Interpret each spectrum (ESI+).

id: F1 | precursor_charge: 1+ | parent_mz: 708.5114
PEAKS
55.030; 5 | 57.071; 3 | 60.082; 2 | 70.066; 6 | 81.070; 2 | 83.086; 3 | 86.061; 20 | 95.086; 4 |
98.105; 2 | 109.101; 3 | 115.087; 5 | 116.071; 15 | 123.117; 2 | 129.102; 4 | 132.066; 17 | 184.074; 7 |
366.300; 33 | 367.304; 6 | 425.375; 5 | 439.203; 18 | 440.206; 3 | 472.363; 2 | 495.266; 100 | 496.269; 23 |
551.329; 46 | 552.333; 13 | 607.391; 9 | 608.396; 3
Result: By mass alone: 132.066 C5H10NO3+, 116.071 C5H10NO2+, 115.087 C5H11N2O+, 86.061 C4H8NO+, 70.066 C4H8N+. Formula: undetermined. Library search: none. RT 8.6 min.

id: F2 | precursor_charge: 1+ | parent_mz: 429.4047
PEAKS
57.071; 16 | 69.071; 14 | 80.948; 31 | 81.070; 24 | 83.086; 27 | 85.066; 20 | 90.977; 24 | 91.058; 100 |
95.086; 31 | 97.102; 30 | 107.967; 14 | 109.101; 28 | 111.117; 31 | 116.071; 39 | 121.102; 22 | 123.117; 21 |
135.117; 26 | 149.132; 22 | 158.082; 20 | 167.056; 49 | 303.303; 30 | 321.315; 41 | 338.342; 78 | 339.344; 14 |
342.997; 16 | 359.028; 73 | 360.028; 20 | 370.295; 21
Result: Mass differences fit C3H9NO2 to 338.342. By mass alone: 158.082 C7H12NO3+, 149.132 C11H17+, 135.117 C10H15+, 121.102 C9H13+, 116.071 C5H10NO2+, 111.117 C8H15+, 109.101 C8H13+, 97.102 C7H13+, 95.086 C7H11+, 85.066 C5H9O+, 83.086 C6H11+, 81.070 C6H9+, 69.071 C5H9+, 57.071 C4H9+. Formula: undetermined. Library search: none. RT 8.7 min.

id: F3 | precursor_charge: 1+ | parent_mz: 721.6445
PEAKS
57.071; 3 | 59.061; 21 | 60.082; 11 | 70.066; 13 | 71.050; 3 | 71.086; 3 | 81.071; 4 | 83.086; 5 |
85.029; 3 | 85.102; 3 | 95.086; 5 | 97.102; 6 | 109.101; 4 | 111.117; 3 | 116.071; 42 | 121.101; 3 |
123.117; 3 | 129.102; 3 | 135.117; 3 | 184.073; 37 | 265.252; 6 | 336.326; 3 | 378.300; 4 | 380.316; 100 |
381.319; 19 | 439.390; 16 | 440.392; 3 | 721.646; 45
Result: By mass alone: 116.071 C5H10NO2+, 97.102 C7H13+, 95.086 C7H11+, 70.066 C4H8N+, 60.082 C3H10N+, 59.061 C2H7N2+. Formula: undetermined. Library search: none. RT 8.7 min.

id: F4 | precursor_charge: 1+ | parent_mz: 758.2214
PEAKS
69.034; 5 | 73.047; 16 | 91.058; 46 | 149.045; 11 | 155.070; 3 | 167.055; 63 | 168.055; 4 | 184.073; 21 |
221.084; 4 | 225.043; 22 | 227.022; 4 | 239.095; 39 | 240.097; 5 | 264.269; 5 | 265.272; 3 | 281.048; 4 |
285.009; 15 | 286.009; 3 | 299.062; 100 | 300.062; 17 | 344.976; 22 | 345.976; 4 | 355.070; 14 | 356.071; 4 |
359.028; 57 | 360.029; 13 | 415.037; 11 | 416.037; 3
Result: Likely siloxane background ion. Confidence 0.95. RT 8.8 min.

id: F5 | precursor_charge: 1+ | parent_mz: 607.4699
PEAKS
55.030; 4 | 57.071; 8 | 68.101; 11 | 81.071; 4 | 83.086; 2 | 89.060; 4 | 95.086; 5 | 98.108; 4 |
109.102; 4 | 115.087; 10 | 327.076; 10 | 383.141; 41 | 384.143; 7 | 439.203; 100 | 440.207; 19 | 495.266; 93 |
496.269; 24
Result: Best ion formula, uncertain: C35H68KO5+. This ion alone may not settle the call. Much of the strong signal is not assigned to this ion. RT 8.8 min.

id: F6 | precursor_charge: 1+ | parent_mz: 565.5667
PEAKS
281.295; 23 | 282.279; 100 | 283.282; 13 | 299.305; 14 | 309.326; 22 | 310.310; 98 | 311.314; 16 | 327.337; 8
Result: [M+H]+ of C36H72N2O2; probably N-[2-(hexadecanoylamino)ethyl]octadecanamide, CCCCCCCCCCCCCCCCCC(=O)NCCNC(=O)CCCCCCCCCCCCCCC or a near isomer. Confidence 0.73. RT 8.9 min.
Peak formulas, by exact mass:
- m/z 327.337 C20H43N2O+
- m/z 310.310 C20H40NO+
- m/z 309.326 C20H41N2+
- m/z 299.305 C18H39N2O+
- m/z 282.279 C18H36NO+
- m/z 281.295 C18H37N2+
Ranked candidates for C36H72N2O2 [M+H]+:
- 73% N-[2-(hexadecanoylamino)ethyl]octadecanamide, CCCCCCCCCCCCCCCCCC(=O)NCCNC(=O)CCCCCCCCCCCCCCC
- 27% not listed

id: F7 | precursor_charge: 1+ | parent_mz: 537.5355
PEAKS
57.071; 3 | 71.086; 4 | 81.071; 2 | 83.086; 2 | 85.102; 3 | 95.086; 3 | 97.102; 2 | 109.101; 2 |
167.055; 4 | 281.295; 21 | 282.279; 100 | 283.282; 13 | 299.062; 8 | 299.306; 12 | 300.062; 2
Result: [M+H]+ of C34H68N2O2; probably N-[2-(hexadecanoylamino)ethyl]hexadecanamide, CCCCCCCCCCCCCCCC(=O)NCCNC(=O)CCCCCCCCCCCCCCC or a near isomer. Confidence 0.71. RT 8.9 min.
Peak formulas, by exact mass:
- m/z 299.306 C18H39N2O+
- m/z 282.279 C18H36NO+
- m/z 281.295 C18H37N2+
Ranked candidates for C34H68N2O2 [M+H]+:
- 71% N-[2-(hexadecanoylamino)ethyl]hexadecanamide, CCCCCCCCCCCCCCCC(=O)NCCNC(=O)CCCCCCCCCCCCCCC
- 4% 2-hexyl-N-[2-(2-hexyldecanoylamino)ethyl]decanamide, CCCCCCCCC(CCCCCC)C(=O)NCCNC(=O)C(CCCCCC)CCCCCCCC
- 25% not listed

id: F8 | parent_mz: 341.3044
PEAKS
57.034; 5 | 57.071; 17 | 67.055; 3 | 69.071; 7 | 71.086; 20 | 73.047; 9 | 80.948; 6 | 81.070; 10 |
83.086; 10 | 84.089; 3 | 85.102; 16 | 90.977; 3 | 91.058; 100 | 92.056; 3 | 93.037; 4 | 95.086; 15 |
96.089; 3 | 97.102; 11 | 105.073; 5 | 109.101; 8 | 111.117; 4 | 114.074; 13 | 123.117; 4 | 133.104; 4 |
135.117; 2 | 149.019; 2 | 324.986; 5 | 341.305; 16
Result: The ion is C21H41O3+. RT 8.9 min.

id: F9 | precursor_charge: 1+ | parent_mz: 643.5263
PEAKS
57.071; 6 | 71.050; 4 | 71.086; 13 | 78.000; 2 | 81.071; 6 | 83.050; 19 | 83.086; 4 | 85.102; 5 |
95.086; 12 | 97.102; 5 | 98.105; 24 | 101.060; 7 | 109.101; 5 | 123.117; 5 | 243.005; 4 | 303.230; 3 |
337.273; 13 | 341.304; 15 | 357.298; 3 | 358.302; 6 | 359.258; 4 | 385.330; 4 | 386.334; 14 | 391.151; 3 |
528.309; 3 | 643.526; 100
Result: The ion is C39H72NaO5+. Likely class: Glycerolipids. Confidence 0.98. RT 8.9 min.
Peak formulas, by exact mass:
- m/z 643.526 precursor
- m/z 359.258 C21H36NaO3+
- m/z 341.304 C21H41O3+
- m/z 337.273 C19H38NaO3+
- m/z 303.230 C18H32NaO2+
- m/z 109.101 C8H13+
- m/z 101.060 C5H9O2+
- m/z 97.102 C7H13+
- m/z 95.086 C7H11+
- m/z 85.102 C6H13+
- m/z 83.086 C6H11+
- m/z 83.050 C5H7O+
- m/z 81.071 C6H9+
- m/z 71.086 C5H11+
- m/z 71.050 C4H7O+
- m/z 57.071 C4H9+

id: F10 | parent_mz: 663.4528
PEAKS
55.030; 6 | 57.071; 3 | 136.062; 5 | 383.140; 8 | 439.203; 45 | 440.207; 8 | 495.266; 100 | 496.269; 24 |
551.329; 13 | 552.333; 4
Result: [M+H]+ of C42H63O4P, probably Tris(2,4-di-tert-butylphenyl)phosphate, CC(C)(C)c1ccc(OP(=O)(Oc2ccc(C(C)(C)C)cc2C(C)(C)C)Oc2ccc(C(C)(C)C)cc2C(C)(C)C)c(C(C)(C)C)c1. Likely class: Organic phosphoric acids and derivatives. Confidence 0.81. RT 8.9 min.
Peak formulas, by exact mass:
- m/z 551.329 C34H48O4P+
- m/z 495.266 C30H40O4P+
- m/z 439.203 C26H32O4P+
- m/z 383.140 C22H24O4P+
Ranked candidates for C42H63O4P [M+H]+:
- 81% Tris(2,4-di-tert-butylphenyl)phosphate, CC(C)(C)c1ccc(OP(=O)(Oc2ccc(C(C)(C)C)cc2C(C)(C)C)Oc2ccc(C(C)(C)C)cc2C(C)(C)C)c(C(C)(C)C)c1
- 19% not listed

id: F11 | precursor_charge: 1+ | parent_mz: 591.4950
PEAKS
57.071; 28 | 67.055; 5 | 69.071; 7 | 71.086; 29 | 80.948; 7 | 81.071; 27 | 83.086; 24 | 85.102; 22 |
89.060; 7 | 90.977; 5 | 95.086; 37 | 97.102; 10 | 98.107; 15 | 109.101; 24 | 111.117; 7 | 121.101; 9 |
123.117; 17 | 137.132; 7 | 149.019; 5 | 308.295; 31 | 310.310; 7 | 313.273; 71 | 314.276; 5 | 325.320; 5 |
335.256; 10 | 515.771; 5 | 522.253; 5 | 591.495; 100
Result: Best ion formula, uncertain: C35H68NaO5+. RT 9.0 min.
Peak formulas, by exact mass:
- m/z 591.495 precursor
- m/z 335.256 C19H36NaO3+
- m/z 313.273 C19H37O3+
- m/z 137.132 C10H17+
- m/z 121.101 C9H13+
- m/z 111.117 C8H15+
- m/z 109.101 C8H13+
- m/z 97.102 C7H13+
- m/z 95.086 C7H11+
- m/z 85.102 C6H13+
- m/z 83.086 C6H11+
- m/z 81.071 C6H9+
- m/z 71.086 C5H11+
- m/z 69.071 C5H9+
- m/z 67.055 C5H7+
- m/z 57.071 C4H9+

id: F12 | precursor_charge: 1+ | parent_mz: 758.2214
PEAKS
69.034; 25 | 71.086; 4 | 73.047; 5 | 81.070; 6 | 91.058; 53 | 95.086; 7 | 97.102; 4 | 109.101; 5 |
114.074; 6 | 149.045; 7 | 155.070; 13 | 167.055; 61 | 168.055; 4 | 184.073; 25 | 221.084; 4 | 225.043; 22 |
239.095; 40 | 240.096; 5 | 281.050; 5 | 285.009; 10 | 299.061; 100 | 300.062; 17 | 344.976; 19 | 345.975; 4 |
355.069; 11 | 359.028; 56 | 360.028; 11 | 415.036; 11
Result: Likely siloxane background ion. Confidence 0.95. RT 9.0 min.

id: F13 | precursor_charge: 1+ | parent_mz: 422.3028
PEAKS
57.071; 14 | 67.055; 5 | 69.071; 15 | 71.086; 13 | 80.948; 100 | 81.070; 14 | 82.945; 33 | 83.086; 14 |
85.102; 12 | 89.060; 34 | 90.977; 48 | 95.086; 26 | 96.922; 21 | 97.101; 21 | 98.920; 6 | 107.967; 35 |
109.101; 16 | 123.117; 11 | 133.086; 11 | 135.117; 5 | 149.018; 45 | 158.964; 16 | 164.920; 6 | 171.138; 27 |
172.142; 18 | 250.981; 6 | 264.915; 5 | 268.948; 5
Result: The ion is C23H45KNO3+. This ion alone may not settle the call. Much of the strong signal is not assigned to this ion. RT 9.0 min.

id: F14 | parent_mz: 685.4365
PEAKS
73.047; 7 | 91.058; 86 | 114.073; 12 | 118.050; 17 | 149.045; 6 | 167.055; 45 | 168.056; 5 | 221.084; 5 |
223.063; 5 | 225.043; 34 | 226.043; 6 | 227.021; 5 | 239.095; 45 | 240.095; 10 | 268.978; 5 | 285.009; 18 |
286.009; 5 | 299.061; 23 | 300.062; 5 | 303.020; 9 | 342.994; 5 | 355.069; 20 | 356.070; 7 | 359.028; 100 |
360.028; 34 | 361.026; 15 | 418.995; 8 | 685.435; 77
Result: Likely siloxane background ion. A better scan would help confirm this. Confidence 0.93. RT 9.0 min.

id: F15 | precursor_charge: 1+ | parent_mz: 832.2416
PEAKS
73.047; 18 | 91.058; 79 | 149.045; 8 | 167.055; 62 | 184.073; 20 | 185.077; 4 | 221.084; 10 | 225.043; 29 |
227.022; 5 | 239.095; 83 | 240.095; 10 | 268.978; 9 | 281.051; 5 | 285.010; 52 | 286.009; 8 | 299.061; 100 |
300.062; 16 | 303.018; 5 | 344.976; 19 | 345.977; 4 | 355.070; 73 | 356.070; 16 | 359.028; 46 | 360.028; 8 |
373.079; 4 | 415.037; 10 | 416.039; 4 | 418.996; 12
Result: Likely siloxane background ion. Confidence 0.95. RT 9.0 min.

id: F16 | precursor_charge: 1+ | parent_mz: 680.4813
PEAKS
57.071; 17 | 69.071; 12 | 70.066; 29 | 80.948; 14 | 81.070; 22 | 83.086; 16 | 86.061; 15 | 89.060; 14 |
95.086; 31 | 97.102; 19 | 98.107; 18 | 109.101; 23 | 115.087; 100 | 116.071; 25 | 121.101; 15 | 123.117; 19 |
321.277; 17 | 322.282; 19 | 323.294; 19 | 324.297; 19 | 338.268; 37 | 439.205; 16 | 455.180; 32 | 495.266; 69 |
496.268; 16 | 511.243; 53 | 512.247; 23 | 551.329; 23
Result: By mass alone: 121.101 C9H13+, 116.071 C5H10NO2+, 115.087 C5H11N2O+, 109.101 C8H13+, 97.102 C7H13+, 95.086 C7H11+, 89.060 C4H9O2+, 86.061 C4H8NO+, 83.086 C6H11+, 81.070 C6H9+, 70.066 C4H8N+, 69.071 C5H9+, 57.071 C4H9+. Formula: undetermined. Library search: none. RT 9.1 min.

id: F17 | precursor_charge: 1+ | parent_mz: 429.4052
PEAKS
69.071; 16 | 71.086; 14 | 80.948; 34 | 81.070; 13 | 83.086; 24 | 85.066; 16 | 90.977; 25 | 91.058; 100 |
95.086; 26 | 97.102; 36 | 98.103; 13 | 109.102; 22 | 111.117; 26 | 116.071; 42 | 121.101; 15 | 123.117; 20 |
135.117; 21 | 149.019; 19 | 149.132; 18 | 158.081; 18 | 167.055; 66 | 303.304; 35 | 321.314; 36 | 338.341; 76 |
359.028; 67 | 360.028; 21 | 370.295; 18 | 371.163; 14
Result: By mass alone: 149.132 C11H17+, 135.117 C10H15+, 121.101 C9H13+, 116.071 C5H10NO2+, 111.117 C8H15+, 109.102 C8H13+, 97.102 C7H13+, 95.086 C7H11+, 85.066 C5H9O+, 83.086 C6H11+, 81.070 C6H9+, 71.086 C5H11+, 69.071 C5H9+. Formula: undetermined. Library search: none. RT 9.1 min.

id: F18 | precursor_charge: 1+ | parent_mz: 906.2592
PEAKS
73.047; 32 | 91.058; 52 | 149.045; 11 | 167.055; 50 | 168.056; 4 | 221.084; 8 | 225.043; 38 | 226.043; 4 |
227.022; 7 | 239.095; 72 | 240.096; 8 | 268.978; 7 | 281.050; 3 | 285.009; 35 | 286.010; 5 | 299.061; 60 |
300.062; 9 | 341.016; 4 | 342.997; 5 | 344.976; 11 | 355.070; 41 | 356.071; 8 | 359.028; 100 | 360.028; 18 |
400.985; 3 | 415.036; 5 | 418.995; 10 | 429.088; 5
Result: Likely siloxane background ion. Confidence 0.95. RT 9.1 min.

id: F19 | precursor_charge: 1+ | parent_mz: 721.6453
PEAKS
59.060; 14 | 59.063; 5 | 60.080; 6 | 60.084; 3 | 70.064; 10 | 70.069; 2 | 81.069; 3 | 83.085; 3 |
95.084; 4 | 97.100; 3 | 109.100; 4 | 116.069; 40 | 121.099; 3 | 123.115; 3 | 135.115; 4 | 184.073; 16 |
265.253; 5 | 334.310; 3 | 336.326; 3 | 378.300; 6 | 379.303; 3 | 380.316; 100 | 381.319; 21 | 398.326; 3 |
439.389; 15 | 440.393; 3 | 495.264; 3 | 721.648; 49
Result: By mass alone: 60.080 C3H10N+, 59.060 C2H7N2+. Formula: undetermined. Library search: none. RT 9.1 min.

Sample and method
Species: Mus musculus
Mass spectrometer: Q Exactive Plus
Strain: Neuro-2a
Material: cells
Treatment: acetamiprid
Data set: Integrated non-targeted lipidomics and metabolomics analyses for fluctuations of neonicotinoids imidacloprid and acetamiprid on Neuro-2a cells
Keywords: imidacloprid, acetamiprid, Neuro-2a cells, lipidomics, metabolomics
